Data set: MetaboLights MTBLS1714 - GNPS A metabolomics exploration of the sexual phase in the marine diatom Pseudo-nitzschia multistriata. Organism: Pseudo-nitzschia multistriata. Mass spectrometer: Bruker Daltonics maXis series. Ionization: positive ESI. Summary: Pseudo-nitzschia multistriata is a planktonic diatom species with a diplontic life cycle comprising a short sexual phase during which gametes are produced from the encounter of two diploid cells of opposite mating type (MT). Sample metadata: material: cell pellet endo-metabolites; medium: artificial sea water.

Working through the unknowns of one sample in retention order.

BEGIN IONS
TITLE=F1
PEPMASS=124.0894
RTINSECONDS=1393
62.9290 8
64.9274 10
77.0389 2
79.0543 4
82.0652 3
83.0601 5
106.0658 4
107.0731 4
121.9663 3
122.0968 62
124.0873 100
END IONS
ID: By mass alone: 79.0543 C6H7+.

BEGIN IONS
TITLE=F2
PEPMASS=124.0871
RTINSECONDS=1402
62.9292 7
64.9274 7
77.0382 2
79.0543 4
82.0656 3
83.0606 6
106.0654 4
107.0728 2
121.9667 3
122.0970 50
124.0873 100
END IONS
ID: Best ion formula, uncertain: C6H10N3+.

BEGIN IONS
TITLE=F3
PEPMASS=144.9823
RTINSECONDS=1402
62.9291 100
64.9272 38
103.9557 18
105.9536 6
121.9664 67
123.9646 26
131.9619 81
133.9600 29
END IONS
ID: Reads as inorganic or metal-containing ion. Estimated probability 0.80.

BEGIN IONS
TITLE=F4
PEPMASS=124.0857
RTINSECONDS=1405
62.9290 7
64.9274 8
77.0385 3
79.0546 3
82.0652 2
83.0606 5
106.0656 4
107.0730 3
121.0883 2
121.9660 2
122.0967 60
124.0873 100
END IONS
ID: By mass alone: 83.0606 C4H7N2+, 77.0385 C6H5+.

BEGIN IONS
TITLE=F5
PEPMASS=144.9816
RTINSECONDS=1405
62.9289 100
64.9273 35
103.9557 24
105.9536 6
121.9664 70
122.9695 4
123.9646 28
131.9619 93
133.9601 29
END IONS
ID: Reads as inorganic or metal-containing ion. Estimated probability 0.80.

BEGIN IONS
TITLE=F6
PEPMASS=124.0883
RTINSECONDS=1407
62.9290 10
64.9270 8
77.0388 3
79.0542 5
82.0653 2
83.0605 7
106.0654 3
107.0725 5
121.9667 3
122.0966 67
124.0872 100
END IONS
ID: By mass alone: 83.0605 C4H7N2+, 79.0542 C6H7+, 77.0388 C6H5+.

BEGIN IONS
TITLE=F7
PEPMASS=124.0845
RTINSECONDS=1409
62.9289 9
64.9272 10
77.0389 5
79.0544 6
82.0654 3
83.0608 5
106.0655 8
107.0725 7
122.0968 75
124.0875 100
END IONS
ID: Not annotated.

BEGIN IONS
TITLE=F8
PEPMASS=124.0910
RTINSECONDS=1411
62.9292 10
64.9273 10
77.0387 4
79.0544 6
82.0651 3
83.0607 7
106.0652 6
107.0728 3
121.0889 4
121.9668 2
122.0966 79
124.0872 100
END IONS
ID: Unassigned.

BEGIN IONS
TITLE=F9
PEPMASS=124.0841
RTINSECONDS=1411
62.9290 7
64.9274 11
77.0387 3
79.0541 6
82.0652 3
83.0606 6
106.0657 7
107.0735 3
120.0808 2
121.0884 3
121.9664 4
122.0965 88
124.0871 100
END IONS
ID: Unassigned.

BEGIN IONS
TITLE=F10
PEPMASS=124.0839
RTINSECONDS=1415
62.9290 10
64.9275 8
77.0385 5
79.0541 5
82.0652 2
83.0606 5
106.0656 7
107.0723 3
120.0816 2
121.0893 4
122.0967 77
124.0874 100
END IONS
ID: Unassigned.

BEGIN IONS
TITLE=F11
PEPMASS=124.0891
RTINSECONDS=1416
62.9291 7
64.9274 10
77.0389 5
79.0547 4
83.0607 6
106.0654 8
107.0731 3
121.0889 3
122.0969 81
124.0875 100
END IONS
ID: By mass alone: 83.0607 C4H7N2+, 77.0389 C6H5+.

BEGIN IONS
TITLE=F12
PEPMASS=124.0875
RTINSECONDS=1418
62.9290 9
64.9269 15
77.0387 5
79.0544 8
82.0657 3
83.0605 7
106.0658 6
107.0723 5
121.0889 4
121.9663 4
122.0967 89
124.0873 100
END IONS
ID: Best ion formula, uncertain: C6H10N3+.

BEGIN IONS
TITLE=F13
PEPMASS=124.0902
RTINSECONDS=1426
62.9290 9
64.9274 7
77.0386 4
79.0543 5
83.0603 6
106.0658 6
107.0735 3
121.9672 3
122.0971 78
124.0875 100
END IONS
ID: By mass alone: 79.0543 C6H7+.

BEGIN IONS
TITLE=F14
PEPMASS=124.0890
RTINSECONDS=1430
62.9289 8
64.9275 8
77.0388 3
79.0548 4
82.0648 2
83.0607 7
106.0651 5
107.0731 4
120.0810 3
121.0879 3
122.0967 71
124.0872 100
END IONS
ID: By mass alone: 83.0607 C4H7N2+.

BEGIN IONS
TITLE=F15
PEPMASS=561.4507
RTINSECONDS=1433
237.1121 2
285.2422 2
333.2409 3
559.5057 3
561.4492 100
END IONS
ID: Ion C33H62NaO5+, likely [M+Na]+ of C33H62O5; structure open. Class: Glycerolipids. Estimated probability 0.96.
Annotated peaks: m/z 285.2422 C17H33O3+; m/z 333.2409 C19H34NaO3+; m/z 561.4492 C33H62NaO5+ precursor

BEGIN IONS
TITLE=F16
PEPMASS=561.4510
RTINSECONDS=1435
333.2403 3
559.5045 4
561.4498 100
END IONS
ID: Best ion formula, uncertain: C33H62NaO5+. This scan alone may not settle the call.

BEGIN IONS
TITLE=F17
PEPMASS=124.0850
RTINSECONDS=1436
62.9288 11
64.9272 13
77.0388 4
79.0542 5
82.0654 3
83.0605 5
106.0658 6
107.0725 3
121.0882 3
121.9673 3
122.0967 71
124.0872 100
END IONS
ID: By mass alone: 79.0542 C6H7+.

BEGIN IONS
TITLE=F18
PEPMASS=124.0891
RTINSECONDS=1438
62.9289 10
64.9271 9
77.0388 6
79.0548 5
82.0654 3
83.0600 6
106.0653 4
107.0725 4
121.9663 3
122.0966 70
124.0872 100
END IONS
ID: By mass alone: 79.0548 C6H7+, 77.0388 C6H5+.

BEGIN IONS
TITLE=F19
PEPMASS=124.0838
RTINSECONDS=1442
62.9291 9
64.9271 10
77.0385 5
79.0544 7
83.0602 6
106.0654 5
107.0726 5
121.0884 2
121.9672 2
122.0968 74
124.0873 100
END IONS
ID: Unassigned.

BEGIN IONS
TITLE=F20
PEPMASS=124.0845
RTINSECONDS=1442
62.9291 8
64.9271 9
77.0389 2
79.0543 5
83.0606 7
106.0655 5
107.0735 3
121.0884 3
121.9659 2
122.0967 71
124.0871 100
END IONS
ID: No annotation.

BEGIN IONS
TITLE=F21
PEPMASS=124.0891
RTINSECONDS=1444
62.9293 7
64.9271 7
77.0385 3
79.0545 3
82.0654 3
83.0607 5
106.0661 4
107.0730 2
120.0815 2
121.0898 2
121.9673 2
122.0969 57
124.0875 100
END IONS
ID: By mass alone: 83.0607 C4H7N2+, 82.0654 C5H8N+, 79.0545 C6H7+.

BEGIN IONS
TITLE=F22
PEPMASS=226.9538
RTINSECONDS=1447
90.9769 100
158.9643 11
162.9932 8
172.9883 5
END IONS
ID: Reads as inorganic or metal-containing ion. Estimated probability 0.80.

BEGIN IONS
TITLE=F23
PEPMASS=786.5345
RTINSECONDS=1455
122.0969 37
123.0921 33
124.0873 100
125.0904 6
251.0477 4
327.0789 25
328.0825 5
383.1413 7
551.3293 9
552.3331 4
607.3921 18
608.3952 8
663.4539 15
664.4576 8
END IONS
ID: By mass alone: 123.0921 C7H11N2+, 122.0969 C8H12N+.

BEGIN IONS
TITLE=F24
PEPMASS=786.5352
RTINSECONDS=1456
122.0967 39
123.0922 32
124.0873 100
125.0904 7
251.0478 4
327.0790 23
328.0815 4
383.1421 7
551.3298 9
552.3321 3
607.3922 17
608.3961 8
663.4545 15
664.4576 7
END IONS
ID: By mass alone: 123.0922 C7H11N2+, 122.0967 C8H12N+.

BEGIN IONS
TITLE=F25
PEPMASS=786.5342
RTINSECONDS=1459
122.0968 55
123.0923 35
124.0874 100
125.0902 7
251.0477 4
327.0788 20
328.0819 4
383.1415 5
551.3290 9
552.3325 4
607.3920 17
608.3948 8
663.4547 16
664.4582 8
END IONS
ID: By mass alone: 123.0923 C7H11N2+, 122.0968 C8H12N+.

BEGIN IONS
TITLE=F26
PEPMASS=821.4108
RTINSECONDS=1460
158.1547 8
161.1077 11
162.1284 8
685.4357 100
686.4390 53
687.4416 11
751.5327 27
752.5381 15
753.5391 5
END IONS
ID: By mass alone: 162.1284 C11H16N+, 161.1077 C10H13N2+, 158.1547 C9H20NO+.

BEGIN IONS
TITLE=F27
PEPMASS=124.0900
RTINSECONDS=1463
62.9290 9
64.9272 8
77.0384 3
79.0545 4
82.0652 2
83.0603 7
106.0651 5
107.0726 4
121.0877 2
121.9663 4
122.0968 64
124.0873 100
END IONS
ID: By mass alone: 79.0545 C6H7+.

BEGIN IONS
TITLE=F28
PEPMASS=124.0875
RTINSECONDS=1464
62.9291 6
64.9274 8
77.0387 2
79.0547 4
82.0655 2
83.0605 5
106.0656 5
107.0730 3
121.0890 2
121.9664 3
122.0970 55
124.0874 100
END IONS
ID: Best ion formula, uncertain: C6H10N3+.

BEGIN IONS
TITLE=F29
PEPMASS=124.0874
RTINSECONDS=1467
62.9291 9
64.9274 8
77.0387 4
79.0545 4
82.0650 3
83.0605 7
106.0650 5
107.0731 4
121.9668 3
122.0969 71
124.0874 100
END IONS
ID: Best ion formula, uncertain: C6H10N3+.
